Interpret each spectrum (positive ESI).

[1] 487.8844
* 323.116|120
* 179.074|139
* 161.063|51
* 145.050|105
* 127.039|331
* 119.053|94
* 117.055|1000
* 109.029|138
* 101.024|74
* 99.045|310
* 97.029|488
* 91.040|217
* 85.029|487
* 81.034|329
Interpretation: Small ions: 145.050 C6H9O4+, 127.039 C6H7O3+, 117.055 C5H9O3+, 109.029 C6H5O2+, 101.024 C4H5O3+, 99.045 C5H7O2+, 97.029 C5H5O2+. Retention time: 32 s.

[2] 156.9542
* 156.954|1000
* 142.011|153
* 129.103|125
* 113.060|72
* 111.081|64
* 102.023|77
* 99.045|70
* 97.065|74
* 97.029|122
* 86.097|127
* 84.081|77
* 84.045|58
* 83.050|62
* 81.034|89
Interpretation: Unassigned. Retention time: 41 s.

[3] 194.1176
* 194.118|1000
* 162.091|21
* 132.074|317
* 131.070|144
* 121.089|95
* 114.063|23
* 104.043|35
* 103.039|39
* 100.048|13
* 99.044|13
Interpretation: Best ion formula, uncertain: C11H16NO2+. Retention time: 52 s.

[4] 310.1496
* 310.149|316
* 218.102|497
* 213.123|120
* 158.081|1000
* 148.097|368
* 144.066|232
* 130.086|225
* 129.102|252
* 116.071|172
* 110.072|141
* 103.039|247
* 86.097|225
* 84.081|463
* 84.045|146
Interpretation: Neutral losses: C6H10O5 to 148.097, C6H12O6 to 130.086. Small ions: 158.081 C7H12NO3+, 148.097 C6H14NO3+, 144.066 C6H10NO3+, 130.086 C6H12NO2+, 116.071 C5H10NO2+, 110.072 C5H8N3+, 103.039 C4H7O3+. Retention time: 56 s.

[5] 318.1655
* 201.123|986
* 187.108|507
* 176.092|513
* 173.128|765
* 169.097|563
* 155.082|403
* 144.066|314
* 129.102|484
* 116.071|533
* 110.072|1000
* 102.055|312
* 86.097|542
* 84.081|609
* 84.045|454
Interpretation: C13H24N3O6+; most likely C13H23N3O6 as [M+H]+. No structure assigned. This scan alone may not settle the call. Retention time: 104 s.
Annotated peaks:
84.045 C4H6NO+
84.081 C5H10N+
86.097 C5H12N+
102.055 C4H8NO2+
110.072 C5H8N3+
116.071 C5H10NO2+
144.066 C6H10NO3+ (C7H14N2O3 lost)
155.082 C7H11N2O2+ (C6H13NO4 lost)
169.097 C8H13N2O2+ (C5H11NO4 lost)
173.128 C8H17N2O2+ (C5H7NO4 lost)
176.092 C7H14NO4+ (C6H10N2O2 lost)
187.108 C8H15N2O3+ (C5H9NO3 lost)
201.123 C9H17N2O3+ (C4H7NO3 lost)
Structure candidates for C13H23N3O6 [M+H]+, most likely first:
Leu-Gly-Glu, CC(C)CC(N)C(=O)NCC(=O)NC(CCC(=O)O)C(=O)O (0.08)
Ile-Gly-Glu, CCC(C)C(N)C(=O)NCC(=O)NC(CCC(=O)O)C(=O)O (0.03)
not listed (0.89)

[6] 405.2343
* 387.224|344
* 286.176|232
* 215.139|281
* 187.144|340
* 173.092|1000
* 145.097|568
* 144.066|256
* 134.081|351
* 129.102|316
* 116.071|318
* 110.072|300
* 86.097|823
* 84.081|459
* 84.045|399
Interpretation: Best ion formula, uncertain: C17H33N4O7+. Retention time: 108 s.
Annotated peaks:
84.045 C4H6NO+
84.081 C5H10N+
86.097 C5H12N+
110.072 C5H8N3+
116.071 C5H10NO2+
134.081 C5H12NO3+
144.066 C6H10NO3+
145.097 C6H13N2O2+
173.092 C7H13N2O3+
187.144 C9H19N2O2+
215.139 C10H19N2O3+ (C7H14N2O4 lost)
286.176 C13H24N3O4+ (C4H9NO3 lost)
387.224 C17H31N4O6+ (H2O lost)

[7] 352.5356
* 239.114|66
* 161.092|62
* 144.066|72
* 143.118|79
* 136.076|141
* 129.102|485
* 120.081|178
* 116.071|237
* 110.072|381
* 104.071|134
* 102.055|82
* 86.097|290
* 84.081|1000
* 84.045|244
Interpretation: Small ions: 144.066 C6H10NO3+, 143.118 C7H15N2O+, 136.076 C8H10NO+, 116.071 C5H10NO2+, 110.072 C5H8N3+, 104.071 C4H10NO2+, 102.055 C4H8NO2+. Retention time: 131 s.

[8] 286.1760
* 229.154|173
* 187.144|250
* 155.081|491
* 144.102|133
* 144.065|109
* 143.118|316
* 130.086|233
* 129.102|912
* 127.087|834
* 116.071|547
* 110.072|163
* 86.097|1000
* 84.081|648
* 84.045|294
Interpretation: C13H24N3O4+; most likely C13H23N3O4 as [M+H]+. No structure assigned. This scan alone may not settle the call. Retention time: 153 s.
Annotated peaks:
84.045 C4H6NO+
84.081 C5H10N+
86.097 C5H12N+
110.072 C5H8N3+ (C8H16O4 lost)
116.071 C5H10NO2+ (C8H14N2O2 lost)
127.087 C6H11N2O+ (C7H13NO3 lost)
130.086 C6H12NO2+ (C7H12N2O2 lost)
143.118 C7H15N2O+ (C6H9NO3 lost)
144.065 C6H10NO3+ (C7H14N2O lost)
144.102 C7H14NO2+ (C6H10N2O2 lost)
155.081 C7H11N2O2+ (C6H13NO2 lost)
187.144 C9H19N2O2+ (C4H5NO2 lost)
229.154 C11H21N2O3+ (C2H3NO lost)
Structure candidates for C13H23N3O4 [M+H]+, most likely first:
Gly-Pro-Ile, CCC(C)C(NC(=O)C1CCCN1C(=O)CN)C(=O)O (0.18)
Gly-Pro-Leu, CC(C)CC(NC(=O)C1CCCN1C(=O)CN)C(=O)O (0.16)
not listed (0.66)

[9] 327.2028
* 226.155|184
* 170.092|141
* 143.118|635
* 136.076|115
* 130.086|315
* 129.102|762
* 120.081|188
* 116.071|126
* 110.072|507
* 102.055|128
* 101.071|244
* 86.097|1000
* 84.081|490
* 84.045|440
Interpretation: Best ion formula, uncertain: C15H27N4O4+. This ion alone may not settle the call. Retention time: 161 s.
Annotated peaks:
84.045 C4H6NO+
84.081 C5H10N+
86.097 C5H12N+
101.071 C4H9N2O+
102.055 C4H8NO2+
110.072 C5H8N3+
116.071 C5H10NO2+
130.086 C6H12NO2+ (C9H15N3O2 lost)
136.076 C8H10NO+ (C7H17N3O3 lost)
143.118 C7H15N2O+ (C8H12N2O3 lost)
170.092 C7H12N3O2+ (C8H15NO2 lost)
226.155 C11H20N3O2+ (C4H7NO2 lost)

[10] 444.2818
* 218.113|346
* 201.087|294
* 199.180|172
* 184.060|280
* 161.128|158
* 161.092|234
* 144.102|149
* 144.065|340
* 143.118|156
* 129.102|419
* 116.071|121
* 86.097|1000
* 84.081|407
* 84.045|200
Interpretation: Best ion formula, uncertain: C20H38N5O6+. Retention time: 170 s.
Annotated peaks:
84.045 C4H6NO+
84.081 C5H10N+
86.097 C5H12N+
116.071 C5H10NO2+
143.118 C7H15N2O+
144.065 C6H10NO3+
144.102 C7H14NO2+
161.092 C6H13N2O3+
161.128 C7H17N2O2+
184.060 C8H10NO4+
199.180 C11H23N2O+
201.087 C8H13N2O4+
218.113 C8H16N3O4+

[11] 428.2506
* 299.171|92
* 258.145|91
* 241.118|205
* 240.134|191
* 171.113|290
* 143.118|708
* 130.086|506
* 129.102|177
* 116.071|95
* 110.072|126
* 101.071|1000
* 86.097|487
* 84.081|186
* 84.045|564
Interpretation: Small ions: 171.113 C8H15N2O2+, 143.118 C7H15N2O+, 130.086 C6H12NO2+, 116.071 C5H10NO2+, 110.072 C5H8N3+, 101.071 C4H9N2O+, 86.097 C5H12N+, 84.081 C5H10N+. Retention time: 195 s.

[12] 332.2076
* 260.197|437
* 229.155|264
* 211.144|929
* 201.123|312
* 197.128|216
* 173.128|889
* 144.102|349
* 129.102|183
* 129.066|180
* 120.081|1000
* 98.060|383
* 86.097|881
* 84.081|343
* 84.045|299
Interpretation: Small ions: 173.128 C8H17N2O2+, 144.102 C7H14NO2+, 129.066 C5H9N2O2+, 98.060 C5H8NO+, 86.097 C5H12N+. Retention time: 213 s.

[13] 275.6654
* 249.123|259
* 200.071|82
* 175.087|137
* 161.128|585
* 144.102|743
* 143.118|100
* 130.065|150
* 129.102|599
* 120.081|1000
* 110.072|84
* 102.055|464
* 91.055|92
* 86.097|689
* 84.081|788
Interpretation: Not annotated. Retention time: 217 s.

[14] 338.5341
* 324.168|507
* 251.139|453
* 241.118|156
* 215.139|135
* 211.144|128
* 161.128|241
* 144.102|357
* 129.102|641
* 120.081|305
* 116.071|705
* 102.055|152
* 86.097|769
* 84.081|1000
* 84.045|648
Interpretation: Small ions: 116.071 C5H10NO2+, 102.055 C4H8NO2+, 86.097 C5H12N+. Retention time: 219 s.

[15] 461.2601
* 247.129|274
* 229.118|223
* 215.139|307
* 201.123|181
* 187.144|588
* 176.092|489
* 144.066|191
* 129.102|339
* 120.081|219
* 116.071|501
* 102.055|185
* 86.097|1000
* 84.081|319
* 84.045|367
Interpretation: Best ion formula, uncertain: C20H37N4O8+. Retention time: 222 s.
Annotated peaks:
84.045 C4H6NO+
84.081 C5H10N+
86.097 C5H12N+
102.055 C4H8NO2+
116.071 C5H10NO2+
144.066 C6H10NO3+
176.092 C7H14NO4+
187.144 C9H19N2O2+
201.123 C9H17N2O3+
215.139 C10H19N2O3+
229.118 C10H17N2O4+
247.129 C10H19N2O5+

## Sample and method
Species named by the depositors: Lingulodinium
MS platform: Q Exactive
Study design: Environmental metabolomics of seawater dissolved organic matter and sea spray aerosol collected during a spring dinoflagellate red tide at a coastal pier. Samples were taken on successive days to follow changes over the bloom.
Setting: coastal pier, red tide bloom
Material: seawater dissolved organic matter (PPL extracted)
Method: positive mode
Title: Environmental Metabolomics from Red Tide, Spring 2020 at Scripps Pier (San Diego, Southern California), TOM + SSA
